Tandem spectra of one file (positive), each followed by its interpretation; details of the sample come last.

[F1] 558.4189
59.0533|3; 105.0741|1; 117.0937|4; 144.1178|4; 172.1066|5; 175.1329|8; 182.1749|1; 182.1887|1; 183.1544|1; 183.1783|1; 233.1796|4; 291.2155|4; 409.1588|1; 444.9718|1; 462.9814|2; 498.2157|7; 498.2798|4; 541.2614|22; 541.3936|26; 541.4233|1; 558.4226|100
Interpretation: The ion is C27H60NO10+. This scan alone may not settle the call. It comes off at 0.5 min.

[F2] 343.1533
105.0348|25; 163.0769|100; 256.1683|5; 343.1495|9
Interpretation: Ion formula probably C20H23O5+. This scan alone may not settle the call. It comes off at 0.9 min.

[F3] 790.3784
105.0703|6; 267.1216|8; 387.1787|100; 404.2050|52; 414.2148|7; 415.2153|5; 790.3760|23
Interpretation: Ion formula probably C44H56NO12+. This ion alone may not settle the call. Confidence 0.70. It comes off at 0.5 min.
Peaks: m/z 790.3760 C44H56NO12+ (precursor); m/z 415.2153 C17H35O11+; m/z 404.2050 C22H30NO6+; m/z 387.1787 C22H27O6+; m/z 267.1216 C14H19O5+; m/z 105.0703 C8H9+

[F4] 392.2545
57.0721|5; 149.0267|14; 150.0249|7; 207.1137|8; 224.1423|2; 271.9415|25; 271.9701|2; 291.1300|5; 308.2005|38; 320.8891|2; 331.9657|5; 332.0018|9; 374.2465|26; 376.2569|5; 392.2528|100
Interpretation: The ion is C21H34N3O4+. This scan alone may not settle the call. It comes off at 0.8 min.

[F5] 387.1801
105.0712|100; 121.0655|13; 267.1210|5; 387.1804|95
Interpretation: C22H27O6+; most likely C22H26O6 as [M+H]+. No structure assigned. It comes off at 0.6 min.

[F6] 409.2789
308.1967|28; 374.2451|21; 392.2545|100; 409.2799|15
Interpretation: Ion formula probably C21H37N4O4+. Confidence 0.89. It comes off at 0.8 min.
Peaks: m/z 409.2799 C21H37N4O4+ (precursor); m/z 392.2545 C21H34N3O4+ loss of NH3; m/z 374.2451 C21H32N3O3+ loss of H2O + NH3; m/z 308.1967 C16H26N3O3+
Chance of each structure for C21H33N3O4 [M+NH4]+: CC(C)(C)C(=O)Nc1cc(NC(=O)C(C)(C)C)c(O)c(NC(=O)C(C)(C)C)c1 (in silico) (0.17); something else (0.83)

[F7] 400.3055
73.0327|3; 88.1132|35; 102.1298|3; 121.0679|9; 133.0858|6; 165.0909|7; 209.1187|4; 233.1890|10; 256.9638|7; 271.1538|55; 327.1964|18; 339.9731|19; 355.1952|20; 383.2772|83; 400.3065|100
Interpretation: [M+NH4]+ of C22H38O5; best candidate, uncertain: Triton X-45(n=4), CC(C)(C)CC(C)(C)c1ccc(OCCOCCOCCOCCO)cc1. This scan alone may not settle the call. Confidence 0.69. It comes off at 0.9 min.
Peaks: m/z 400.3065 C22H42NO5+ (precursor); m/z 383.2772 C22H39O5+ loss of NH3; m/z 271.1538 C14H23O5+; m/z 165.0909 C10H13O2+
Chance of each structure for C22H38O5 [M+NH4]+: Triton X-45(n=4), CC(C)(C)CC(C)(C)c1ccc(OCCOCCOCCOCCO)cc1 (0.69); something else (0.31)

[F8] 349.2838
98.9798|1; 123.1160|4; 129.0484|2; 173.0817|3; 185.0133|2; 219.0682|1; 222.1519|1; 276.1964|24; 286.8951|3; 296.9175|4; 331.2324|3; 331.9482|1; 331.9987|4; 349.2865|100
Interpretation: Small ions: 123.1160 C9H15+. Ranked ion formulas (unconfirmed): C21H37N2O2+ 0.09. It comes off at 0.8 min.

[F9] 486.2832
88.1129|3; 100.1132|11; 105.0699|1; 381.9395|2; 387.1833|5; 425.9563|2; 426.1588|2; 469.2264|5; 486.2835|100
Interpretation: Small ions: 105.0699 C8H9+, 88.1129 C5H14N+. It comes off at 0.9 min.

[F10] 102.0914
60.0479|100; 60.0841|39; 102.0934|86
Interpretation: Ion formula probably C5H12NO+. It comes off at 0.9 min.

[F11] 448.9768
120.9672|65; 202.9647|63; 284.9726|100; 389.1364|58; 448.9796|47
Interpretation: Reads as inorganic or metal-containing ion. Confidence 0.65. It comes off at 0.4 min.

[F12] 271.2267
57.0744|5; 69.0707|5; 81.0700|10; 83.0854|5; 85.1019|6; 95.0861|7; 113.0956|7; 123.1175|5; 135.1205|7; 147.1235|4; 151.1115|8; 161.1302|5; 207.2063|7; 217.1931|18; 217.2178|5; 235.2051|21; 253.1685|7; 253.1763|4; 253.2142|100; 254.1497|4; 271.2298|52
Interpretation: Neutral losses: 2 H2O to 235.2051. Small ions: 95.0861 C7H11+, 85.1019 C6H13+, 83.0854 C6H11+, 81.0700 C6H9+, 69.0707 C5H9+. It comes off at 0.7 min.

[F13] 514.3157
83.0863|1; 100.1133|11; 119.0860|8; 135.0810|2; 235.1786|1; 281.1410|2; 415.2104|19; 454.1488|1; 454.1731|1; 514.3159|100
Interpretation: Small ions: 135.0810 C9H11O+, 119.0860 C9H11+, 83.0863 C6H11+. It comes off at 0.7 min.

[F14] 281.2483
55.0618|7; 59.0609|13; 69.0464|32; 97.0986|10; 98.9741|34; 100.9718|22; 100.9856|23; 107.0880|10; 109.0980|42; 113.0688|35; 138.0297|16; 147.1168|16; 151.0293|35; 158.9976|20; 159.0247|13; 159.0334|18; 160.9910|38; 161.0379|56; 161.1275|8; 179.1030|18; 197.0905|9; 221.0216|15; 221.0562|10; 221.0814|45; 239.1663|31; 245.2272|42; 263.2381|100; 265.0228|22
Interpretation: Ion formula probably C18H33O2+. This scan alone may not settle the call. It comes off at 0.8 min.

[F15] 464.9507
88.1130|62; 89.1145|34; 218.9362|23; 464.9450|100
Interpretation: Reads as inorganic or metal-containing ion. This scan alone may not settle the call. Confidence 0.76. It comes off at 0.4 min.

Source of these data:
Study design: Study of how chronic exercise training and an acute exercise session affect metabolic risk factors and adipose tissue in overweight adults. Adipose tissue was sampled before and one hour after a 1 h exercise session. Pooled plasma, lipid standards and experiment pools serve as controls.
Run type: pooled QC
Method: QTOF positive mode
Project: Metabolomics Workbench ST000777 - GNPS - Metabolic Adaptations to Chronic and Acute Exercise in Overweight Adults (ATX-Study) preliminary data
